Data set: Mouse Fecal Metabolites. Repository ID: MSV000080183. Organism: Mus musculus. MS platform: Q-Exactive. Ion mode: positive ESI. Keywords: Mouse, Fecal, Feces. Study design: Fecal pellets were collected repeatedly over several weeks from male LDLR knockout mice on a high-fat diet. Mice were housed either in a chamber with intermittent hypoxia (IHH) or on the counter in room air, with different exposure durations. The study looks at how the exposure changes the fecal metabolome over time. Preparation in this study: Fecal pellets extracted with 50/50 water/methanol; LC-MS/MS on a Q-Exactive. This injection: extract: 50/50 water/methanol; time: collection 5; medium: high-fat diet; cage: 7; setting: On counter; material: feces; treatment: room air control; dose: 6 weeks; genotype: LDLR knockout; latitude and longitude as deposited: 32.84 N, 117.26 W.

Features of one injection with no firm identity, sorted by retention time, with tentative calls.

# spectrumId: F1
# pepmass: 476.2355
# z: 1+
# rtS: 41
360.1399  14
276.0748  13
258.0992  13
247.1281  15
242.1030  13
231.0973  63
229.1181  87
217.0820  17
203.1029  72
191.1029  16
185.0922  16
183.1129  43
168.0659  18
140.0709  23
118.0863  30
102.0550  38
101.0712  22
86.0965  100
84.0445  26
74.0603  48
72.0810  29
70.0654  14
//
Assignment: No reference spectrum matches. No formula scored well. Low-mass fragments fit 118.0863 C5H12NO2+, 102.0550 C4H8NO2+, 101.0712 C4H9N2O+, 86.0965 C5H12N+, 84.0445 C4H6NO+, 74.0603 C3H8NO+, 72.0810 C4H10N+, 70.0654 C4H8N+.

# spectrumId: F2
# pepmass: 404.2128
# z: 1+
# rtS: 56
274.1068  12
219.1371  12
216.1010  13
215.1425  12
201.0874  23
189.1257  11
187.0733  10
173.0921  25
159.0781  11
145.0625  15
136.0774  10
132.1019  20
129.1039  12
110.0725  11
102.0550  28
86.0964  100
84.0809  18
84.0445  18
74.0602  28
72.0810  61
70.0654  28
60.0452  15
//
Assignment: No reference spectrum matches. No formula scored well. Low-mass fragments fit 102.0550 C4H8NO2+, 86.0964 C5H12N+, 84.0809 C5H10N+, 84.0445 C4H6NO+, 74.0602 C3H8NO+, 72.0810 C4H10N+, 70.0654 C4H8N+, 60.0452 C2H6NO+.

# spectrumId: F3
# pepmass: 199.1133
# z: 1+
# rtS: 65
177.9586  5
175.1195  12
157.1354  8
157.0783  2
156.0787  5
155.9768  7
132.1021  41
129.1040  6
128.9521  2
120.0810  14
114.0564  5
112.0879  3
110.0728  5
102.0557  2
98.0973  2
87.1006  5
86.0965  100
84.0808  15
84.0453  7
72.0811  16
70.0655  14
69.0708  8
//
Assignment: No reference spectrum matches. No formula scored well.

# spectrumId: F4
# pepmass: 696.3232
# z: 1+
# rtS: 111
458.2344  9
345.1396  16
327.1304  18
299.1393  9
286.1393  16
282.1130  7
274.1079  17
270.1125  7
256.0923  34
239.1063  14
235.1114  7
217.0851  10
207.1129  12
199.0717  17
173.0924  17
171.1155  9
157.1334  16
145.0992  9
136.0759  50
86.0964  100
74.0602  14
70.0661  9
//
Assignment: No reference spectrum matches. No formula scored well. Low-mass fragments fit 86.0964 C5H12N+, 74.0602 C3H8NO+, 70.0661 C4H8N+.

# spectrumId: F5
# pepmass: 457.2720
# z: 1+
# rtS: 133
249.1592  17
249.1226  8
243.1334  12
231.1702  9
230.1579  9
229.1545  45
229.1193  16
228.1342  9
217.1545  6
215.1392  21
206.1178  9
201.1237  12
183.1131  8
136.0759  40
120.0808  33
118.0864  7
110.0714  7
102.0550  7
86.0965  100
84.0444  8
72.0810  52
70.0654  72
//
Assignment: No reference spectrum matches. Candidate ion formulas, none certain: C23H41N2O5S+ 0.20. Low-mass fragments fit 120.0808 C8H10N+, 118.0864 C5H12NO2+, 102.0550 C4H8NO2+, 86.0965 C5H12N+, 84.0444 C4H6NO+, 72.0810 C4H10N+, 70.0654 C4H8N+.

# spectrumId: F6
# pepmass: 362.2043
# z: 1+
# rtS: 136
362.2074  10 = C19H28N3O4+ (precursor)
309.1800  6 = C16H25N2O4+
265.1548  6 = C14H21N2O3+
263.1386  24 = C14H19N2O3+
247.1443  5 = C14H19N2O2+
245.1298  13 = C14H17N2O2+
231.1701  6 = C11H23N2O3+
219.1495  14 = C13H19N2O+
217.1352  24 = C13H17N2O+
216.1427  6
215.1390  43 = C10H19N2O3+
197.1286  6 = C10H17N2O2+
172.1153  6
169.1335  13 = C9H17N2O+
129.1024  6 = C6H13N2O+
120.0808  47 = C8H10N+
116.0705  7 = C5H10NO2+
104.0528  11
86.0965  34 = C5H12N+
72.0810  34 = C4H10N+
71.0687  5
70.0654  100 = C4H8N+
//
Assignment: Ion C19H28N3O4+, likely [M+H]+ of C19H27N3O4; structure open.
Possible structures for C19H27N3O4 [M+H]+ (probability): Pro-Phe-Val, CC(C)C(NC(=O)C(Cc1ccccc1)NC(=O)C1CCCN1)C(=O)O, p=0.09 | Phe-Pro-Val, CC(C)C(NC(=O)C1CCCN1C(=O)C(N)Cc1ccccc1)C(=O)O, p=0.03 | not listed, p=0.88

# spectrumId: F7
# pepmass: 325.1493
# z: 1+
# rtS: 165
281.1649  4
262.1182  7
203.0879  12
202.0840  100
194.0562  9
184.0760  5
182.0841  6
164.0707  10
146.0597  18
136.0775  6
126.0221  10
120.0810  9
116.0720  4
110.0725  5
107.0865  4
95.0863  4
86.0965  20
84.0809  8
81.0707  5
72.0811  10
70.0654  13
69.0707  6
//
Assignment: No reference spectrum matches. No formula scored well. Low-mass fragments fit 120.0810 C8H10N+, 86.0965 C5H12N+, 84.0809 C5H10N+, 81.0707 C6H9+, 72.0811 C4H10N+, 70.0654 C4H8N+, 69.0707 C5H9+.

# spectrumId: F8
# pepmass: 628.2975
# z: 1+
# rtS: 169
478.2623  4
335.2359  5 = C24H31O+
318.1810  11 = C17H24N3O3+
293.1122  16 = C14H17N2O5+
273.1588  4 = C16H21N2O2+
247.1075  8 = C13H15N2O3+
243.1336  21 = C11H19N2O4+
233.1683  5
229.1587  5 = C16H21O+
215.1392  12 = C10H19N2O3+
205.0972  24 = C11H13N2O2+
182.0816  9 = C9H12NO3+
180.1022  4 = C10H14NO2+
177.1023  31 = C10H13N2O+
136.0759  16 = C8H10NO+
126.0222  5
120.0808  28 = C8H10N+
102.0550  5 = C4H8NO2+
87.0998  5
86.0965  100 = C5H12N+
72.0810  7 = C4H10N+
70.0654  15 = C4H8N+
//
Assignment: Ion C31H42N5O9+, likely [M+H]+ of C31H41N5O9; structure open.
Possible structures for C31H41N5O9 [M+H]+ (probability): CC(C)CC(NC(=O)C(Cc1ccccc1)NC(=O)C(CCC(=O)O)NC(=O)C(N)Cc1ccc(O)cc1)C(=O)NCC(=O)O, p=0.07 | CCC(C)C(NC(=O)C(N)CCC(=O)O)C(=O)NCC(=O)NC(Cc1ccccc1)C(=O)NC(Cc1ccc(O)cc1)C(=O)O (in silico), p=0.06 | CC(C)CC(NC(=O)C(Cc1ccccc1)NC(=O)CN)C(=O)NC(CCC(=O)O)C(=O)NC(Cc1ccc(O)cc1)C(=O)O (in silico), p=0.04 | CC(C)CC(NC(=O)CN)C(=O)NC(Cc1ccccc1)C(=O)NC(CCC(=O)O)C(=O)NC(Cc1ccc(O)cc1)C(=O)O, p=0.04 | not listed, p=0.79

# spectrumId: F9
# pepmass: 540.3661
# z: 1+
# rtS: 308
505.3514  20
504.3485  36 = C33H46NO3+
339.2678  25 = C24H35O+
321.2566  20 = C24H33+
229.1582  7 = C16H21O+
215.1794  7 = C16H23+
211.1484  8 = C16H19+
182.0814  9 = C9H12NO3+
167.0901  11
166.0862  100 = C9H12NO2+
165.0910  9 = C10H13O2+
161.1330  7 = C12H17+
159.1170  9 = C12H15+
149.0962  7 = C10H13O+
121.0857  8
120.0809  67 = C8H10N+ phenylalanine immonium
109.1011  8 = C8H13+
107.0859  8 = C8H11+
95.0855  9 = C7H11+
87.0442  8 = C4H7O2+
81.0700  10 = C6H9+
57.0339  8 = C3H5O+
//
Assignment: [M+H]+ of C33H49NO5, probably Phe-DCA, CC(CCC(=O)NC(Cc1ccccc1)C(=O)O)C1CCC2C3CCC4CC(O)CCC4(C)C3CC(O)C12C. Class: Steroids and steroid derivatives.
Possible structures for C33H49NO5 [M+H]+ (probability): Phe-DCA, CC(CCC(=O)NC(Cc1ccccc1)C(=O)O)C1CCC2C3CCC4CC(O)CCC4(C)C3CC(O)C12C, p=0.70 | Phenylalanine conjugated chenodeoxycholic acid, CC(CCC(=O)NC(Cc1ccccc1)C(=O)O)C1CCC2C3C(O)CC4CC(O)CCC4(C)C3CCC12C, p=0.04 | not listed, p=0.26

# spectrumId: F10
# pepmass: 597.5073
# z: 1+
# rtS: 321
464.2798  82
463.2704  100
338.2557  60
337.2527  38
320.2453  29
263.2363  60 = C18H31O+
245.2260  55 = C18H29+
208.0642  27
175.1481  26 = C13H19+
161.1326  26 = C12H17+
147.1170  32 = C11H15+
135.1171  29 = C10H15+
133.1030  25
126.0221  89
119.0856  26 = C9H11+
111.1169  45 = C8H15+
109.1014  33 = C8H13+
97.1012  81 = C7H13+
95.0855  43 = C7H11+
83.0856  69 = C6H11+
81.0700  40 = C6H9+
69.0702  69 = C5H9+
//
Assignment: Ion formula C36H69O6+; adduct and structure open.

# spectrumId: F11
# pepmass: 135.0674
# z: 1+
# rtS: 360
135.0668  13 = C6H7N4+ (precursor)
120.0557  4
119.0604  5
109.0761  40
108.0683  12
108.0564  4 = C5H6N3+
107.0604  7
96.0681  39
95.0604  52 = C5H7N2+
94.0526  74 = C5H6N2+•
93.0447  100 = C5H5N2+
84.0319  10
83.0604  4
83.0240  3
81.0448  5 = C4H5N2+
69.0212  4
68.0498  25 = C4H6N+
67.0419  3
67.0294  4 = C3H3N2+
66.0340  3
55.0421  4
54.0343  8 = C3H4N+
//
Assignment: Ion C6H7N4+, likely [M+H]+ of C6H6N4; structure open.
